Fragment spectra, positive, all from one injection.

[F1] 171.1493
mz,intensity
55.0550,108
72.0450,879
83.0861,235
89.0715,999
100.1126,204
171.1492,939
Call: Likely formula C9H18N2O ([M+H]+, ion C9H19N2O+). It comes off at 102 s.
Fragment ions: 55.0550: C4H7+ (loss of C5H12N2O) | 72.0450: C3H6NO+ (loss of C6H13N) | 83.0861: C6H11+ (loss of C3H8N2O) | 89.0715: C3H9N2O+ (loss of C6H10) | 100.1126: C6H14N+ (loss of C3H5NO) | 171.1492: precursor
Ranked candidates for C9H18N2O [M+H]+: 3-Cyclohexyl-1,1-dimethylurea, CN(C)C(=O)NC1CCCCC1, p=0.28 | other, p=0.72

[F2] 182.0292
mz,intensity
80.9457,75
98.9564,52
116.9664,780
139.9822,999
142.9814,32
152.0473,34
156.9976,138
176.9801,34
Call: Reads as inorganic or metal-containing ion. It comes off at 104 s.

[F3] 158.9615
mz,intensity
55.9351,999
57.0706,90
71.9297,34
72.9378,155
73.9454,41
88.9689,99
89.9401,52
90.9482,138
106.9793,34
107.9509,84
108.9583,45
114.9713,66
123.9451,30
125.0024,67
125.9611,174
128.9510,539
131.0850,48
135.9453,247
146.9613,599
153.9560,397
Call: Reads as inorganic or metal-containing ion. It comes off at 105 s.

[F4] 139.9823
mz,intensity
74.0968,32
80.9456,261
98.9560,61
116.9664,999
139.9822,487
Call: Reads as inorganic or metal-containing ion. It comes off at 110 s.

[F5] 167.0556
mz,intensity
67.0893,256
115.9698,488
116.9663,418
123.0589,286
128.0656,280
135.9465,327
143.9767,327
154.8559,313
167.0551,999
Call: Reads as inorganic or metal-containing ion. A better scan would help confirm this. It comes off at 113 s.

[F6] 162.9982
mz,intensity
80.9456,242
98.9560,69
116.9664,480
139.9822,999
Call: Reads as inorganic or metal-containing ion. It comes off at 114 s.

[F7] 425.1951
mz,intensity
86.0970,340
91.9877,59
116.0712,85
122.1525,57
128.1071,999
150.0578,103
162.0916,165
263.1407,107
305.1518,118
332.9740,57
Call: Likely formula C17H32N2O8S ([M+H]+, ion C17H33N2O8S+). A better scan would help confirm this. It comes off at 118 s.
Fragment ions: 86.0970: C5H12N+ | 116.0712: C5H10NO2+ | 128.1071: C7H14NO+ | 150.0578: C5H12NO2S+ | 162.0916: C10H12NO+

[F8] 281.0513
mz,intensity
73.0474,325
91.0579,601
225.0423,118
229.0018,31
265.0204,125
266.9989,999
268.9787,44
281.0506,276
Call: Reads as siloxane background ion. It comes off at 118 s.

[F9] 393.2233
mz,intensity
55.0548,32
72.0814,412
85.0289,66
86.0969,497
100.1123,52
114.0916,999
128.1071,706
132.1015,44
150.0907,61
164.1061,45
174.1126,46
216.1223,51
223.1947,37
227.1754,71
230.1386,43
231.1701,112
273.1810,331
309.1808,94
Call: Likely formula C17H32N2O8 ([M+H]+, ion C17H33N2O8+). It comes off at 120 s.
Fragment ions: 72.0814: C4H10N+ | 85.0289: C4H5O2+ | 86.0969: C5H12N+ | 100.1123: C6H14N+ | 114.0916: C6H12NO+ | 128.1071: C7H14NO+ | 132.1015: C6H14NO2+ | 150.0907: C9H12NO+ | 174.1126: C8H16NO3+ | 227.1754: C12H23N2O2+ (loss of C5H10O6) | 230.1386: C11H20NO4+ (loss of C6H13NO4) | 231.1701: C11H23N2O3+ (loss of C6H10O5) | 273.1810: C13H25N2O4+ (loss of C4H8O4) | 309.1808: C16H25N2O4+ (loss of CH8O4)

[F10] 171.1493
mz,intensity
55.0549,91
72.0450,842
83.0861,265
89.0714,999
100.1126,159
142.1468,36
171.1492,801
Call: Likely formula C9H18N2O ([M+H]+, ion C9H19N2O+). It comes off at 123 s.
Fragment ions: 55.0549: C4H7+ (loss of C5H12N2O) | 72.0450: C3H6NO+ (loss of C6H13N) | 83.0861: C6H11+ (loss of C3H8N2O) | 89.0714: C3H9N2O+ (loss of C6H10) | 100.1126: C6H14N+ (loss of C3H5NO) | 171.1492: precursor
Ranked candidates for C9H18N2O [M+H]+: 3-Cyclohexyl-1,1-dimethylurea, CN(C)C(=O)NC1CCCCC1, p=0.28 | other, p=0.72

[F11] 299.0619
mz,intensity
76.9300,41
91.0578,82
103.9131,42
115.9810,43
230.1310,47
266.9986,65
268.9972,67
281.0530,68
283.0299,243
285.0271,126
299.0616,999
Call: Reads as metal adduct ion. It comes off at 126 s.

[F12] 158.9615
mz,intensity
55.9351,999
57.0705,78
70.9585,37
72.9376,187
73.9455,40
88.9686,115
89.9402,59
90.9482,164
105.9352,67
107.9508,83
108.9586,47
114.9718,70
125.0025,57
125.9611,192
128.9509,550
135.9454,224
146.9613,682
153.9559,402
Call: Reads as inorganic or metal-containing ion. It comes off at 126 s.

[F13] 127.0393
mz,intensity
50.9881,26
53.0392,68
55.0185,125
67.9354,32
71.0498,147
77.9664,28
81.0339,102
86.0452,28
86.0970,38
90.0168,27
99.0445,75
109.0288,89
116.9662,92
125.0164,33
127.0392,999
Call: Neutral losses: H2O to 109.0288, CO to 99.0445, CH2O2 to 81.0339, C2H2O3 to 53.0392. Small ions: 109.0288 C6H5O2+, 99.0445 C5H7O2+, 81.0339 C5H5O+, 71.0498 C4H7O+, 55.0185 C3H3O+, 53.0392 C4H5+. No confident formula. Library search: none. It comes off at 134 s.

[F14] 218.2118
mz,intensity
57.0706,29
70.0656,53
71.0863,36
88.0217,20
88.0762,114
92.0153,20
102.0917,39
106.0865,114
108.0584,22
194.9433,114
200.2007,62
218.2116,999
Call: [M+H]+ of C12H27NO2; best candidate, uncertain: 2-[2-hydroxyethyl(octyl)amino]ethanol, CCCCCCCCN(CCO)CCO. It comes off at 138 s.
Fragment ions: 57.0706: C4H9+ (loss of C8H19NO2) | 70.0656: C4H8N+ (loss of C8H20O2) | 71.0863: C5H11+ (loss of C7H17NO2) | 88.0762: C4H10NO+ (loss of C8H18O) | 102.0917: C5H12NO+ (loss of C7H16O) | 106.0865: C4H12NO2+ (loss of C8H16) | 200.2007: C12H26NO+ (loss of H2O) | 218.2116: precursor
Ranked candidates: 2-[2-hydroxyethyl(octyl)amino]ethanol, CCCCCCCCN(CCO)CCO as [M+H]+, p=0.57 | Dodecanoic acid, CCCCCCCCCCCC(=O)O as [M+NH4]+, p=0.07 | other, p=0.36

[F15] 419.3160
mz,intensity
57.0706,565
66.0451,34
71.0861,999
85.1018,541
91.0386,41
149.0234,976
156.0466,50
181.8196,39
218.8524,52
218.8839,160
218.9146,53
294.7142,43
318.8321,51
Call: Likely formula C26H42O4 ([M+H]+, ion C26H43O4+). Class: Benzene and substituted derivatives. It comes off at 139 s.
Fragment ions: 57.0706: C4H9+ | 71.0861: C5H11+ | 85.1018: C6H13+ | 91.0386: C3H7O3+ | 149.0234: C8H5O3+
Ranked candidates for C26H42O4 [M+H]+: Diisononyl phthalate, CC(C)CCCCCCOC(=O)c1ccccc1C(=O)OCCCCCCC(C)C, p=0.30 | Bis(3,5,5-trimethylhexyl) phthalate, CC(CCOC(=O)c1ccccc1C(=O)OCCC(C)CC(C)(C)C)CC(C)(C)C, p=0.05 | bis(2,4-dimethylheptyl) benzene-1,2-dicarboxylate, CCCC(C)CC(C)COC(=O)c1ccccc1C(=O)OCC(C)CC(C)CCC, p=0.03 | other, p=0.62

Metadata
Listed for the study as a whole: Botrytis cinerea, Bacillus subtilis
Acquired on: Q Exactive HF
Study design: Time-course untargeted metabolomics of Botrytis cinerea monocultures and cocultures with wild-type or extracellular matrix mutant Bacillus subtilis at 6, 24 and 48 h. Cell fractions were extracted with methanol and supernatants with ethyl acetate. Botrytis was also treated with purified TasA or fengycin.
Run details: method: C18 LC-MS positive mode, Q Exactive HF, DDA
Study: Botrytis-Bacillus - Interaction
Accession: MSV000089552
